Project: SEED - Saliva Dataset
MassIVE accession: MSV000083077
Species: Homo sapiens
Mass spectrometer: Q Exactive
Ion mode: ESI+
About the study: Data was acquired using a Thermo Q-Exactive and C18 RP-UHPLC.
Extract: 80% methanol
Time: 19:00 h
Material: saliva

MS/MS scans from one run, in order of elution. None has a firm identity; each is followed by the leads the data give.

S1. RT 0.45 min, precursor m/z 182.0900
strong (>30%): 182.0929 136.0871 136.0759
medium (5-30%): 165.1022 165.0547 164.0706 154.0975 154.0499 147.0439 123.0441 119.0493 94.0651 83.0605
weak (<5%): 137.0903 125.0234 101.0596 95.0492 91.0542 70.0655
Fragments with one fitting formula: 83.0605 C4H7N2+. No formula scored well. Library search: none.

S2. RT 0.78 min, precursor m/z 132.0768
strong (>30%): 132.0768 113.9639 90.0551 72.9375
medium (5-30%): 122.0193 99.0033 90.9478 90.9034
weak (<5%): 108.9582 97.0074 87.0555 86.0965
Likely Creatine, CN(CC(=O)O)C(=N)N or a close isomer (C4H9N3O2, [M+H]+). Much of the strong signal is not assigned to this ion.

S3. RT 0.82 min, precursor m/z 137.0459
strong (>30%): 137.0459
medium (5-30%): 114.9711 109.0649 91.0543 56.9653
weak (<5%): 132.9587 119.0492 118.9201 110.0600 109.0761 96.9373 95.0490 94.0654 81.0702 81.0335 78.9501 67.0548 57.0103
Best ion formula, uncertain: C5H5N4O+. The call may need more than this one scan.

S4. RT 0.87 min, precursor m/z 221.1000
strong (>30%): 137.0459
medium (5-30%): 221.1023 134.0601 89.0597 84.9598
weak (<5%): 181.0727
Fragments with one fitting formula: 89.0597 C4H9O2+. No formula scored well. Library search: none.

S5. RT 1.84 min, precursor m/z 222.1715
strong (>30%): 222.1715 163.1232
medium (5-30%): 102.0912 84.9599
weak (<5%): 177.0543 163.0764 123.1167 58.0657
Peaks explained: 163.1232 C10H15N2+, 58.0657 C3H8N+. Ion C11H20N5+, likely [M+H]+ of C11H19N5; structure open. Estimated probability 0.74.

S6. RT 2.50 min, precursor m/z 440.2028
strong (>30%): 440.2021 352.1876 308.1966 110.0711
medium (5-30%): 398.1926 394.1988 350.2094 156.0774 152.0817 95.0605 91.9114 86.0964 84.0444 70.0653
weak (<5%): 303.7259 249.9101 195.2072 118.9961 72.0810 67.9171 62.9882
Mass differences fit C2H2O to 398.1926, CH2O2 to 394.1988. Candidate ion formulas, none certain: C20H30N3O8+ 0.74. If right, neutral C20H29N3O8, [M+H]+. Assuming C20H30N3O8+: peaks explained: 398.1926 C18H28N3O7+, 394.1988 C19H28N3O6+, 352.1876 C17H26N3O5+, 308.1966 C16H26N3O3+, 152.0817 C7H10N3O+, 110.0711 C5H8N3+. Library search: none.

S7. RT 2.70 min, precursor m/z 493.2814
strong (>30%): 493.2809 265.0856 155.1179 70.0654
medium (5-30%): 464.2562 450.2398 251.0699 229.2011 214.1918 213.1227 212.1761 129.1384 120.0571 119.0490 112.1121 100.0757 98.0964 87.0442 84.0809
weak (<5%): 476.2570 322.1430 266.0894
[M+H]+ of C28H36N4O4; a weak lead is O=C1C2c3cc(ccc3OC2c2ccc(O)cc2)C2CC(O)=NCCCN1CCCCNCCCN2 or something close to it. Likely class: 2-arylbenzofuran flavonoids. Estimated probability 0.51.
Possible structures for C28H36N4O4 [M+H]+ (probability): O=C1C2c3cc(ccc3OC2c2ccc(O)cc2)C2CC(O)=NCCCN1CCCCNCCCN2, p=35% | O=C1CC2NCCCNCCCCN(CCCN1)C(=O)C=Cc1ccc(O)c(c1)Oc1ccc2cc1, p=12% | O=C1CC2NCCCNCCCCN(CCCN1)C(=O)C1c3c(cccc32)OC1c1ccc(O)cc1, p=11% | O=C1CC2NCCCCNCCCN(CCCN1)C(=O)C1c3cc2ccc3OC1c1ccc(O)cc1, p=6% | something else, p=36%

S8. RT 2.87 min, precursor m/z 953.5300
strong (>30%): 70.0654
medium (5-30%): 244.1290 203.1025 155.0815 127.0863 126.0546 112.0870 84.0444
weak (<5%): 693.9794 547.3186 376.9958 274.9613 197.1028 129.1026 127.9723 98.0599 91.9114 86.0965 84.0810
Fragments with one fitting formula: 155.0815 C7H11N2O2+, 112.0870 C5H10N3+, 84.0444 C4H6NO+, 70.0654 C4H8N+. Commonly read as 70.0654 (proline immonium), though other structures fit. No formula scored well. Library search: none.
